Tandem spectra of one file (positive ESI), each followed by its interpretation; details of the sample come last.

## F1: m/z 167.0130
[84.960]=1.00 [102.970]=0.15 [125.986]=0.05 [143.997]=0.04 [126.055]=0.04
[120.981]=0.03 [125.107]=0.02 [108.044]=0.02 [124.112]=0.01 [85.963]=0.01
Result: Reads as inorganic or metal-containing ion. Elutes at 4.0 min.

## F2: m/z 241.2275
[241.227]=1.00(C14H29N2O+ (precursor)) [73.040]=0.91(C2H5N2O+) [113.060]=0.21 [69.070]=0.19(C5H9+) [83.086]=0.14(C6H11+)
[107.085]=0.14(C8H11+) [100.112]=0.13(C6H14N+) [81.070]=0.12(C6H9+) [61.040]=0.11 [97.101]=0.10(C7H13+)
Result: C14H29N2O+; most likely C14H28N2O as [M+H]+. No structure assigned. Elutes at 4.0 min.

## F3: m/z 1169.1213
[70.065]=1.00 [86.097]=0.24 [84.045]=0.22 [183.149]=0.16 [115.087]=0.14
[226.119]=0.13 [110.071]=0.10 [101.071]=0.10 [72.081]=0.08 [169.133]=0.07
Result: By mass alone: 169.133 C9H17N2O+, 115.087 C5H11N2O+, 110.071 C5H8N3+, 101.071 C4H9N2O+, 86.097 C5H12N+, 84.045 C4H6NO+, 72.081 C4H10N+, 70.065 C4H8N+. Elutes at 4.0 min.

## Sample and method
Species: Homo sapiens
MS platform: Q Exactive
Run details: material: human milk
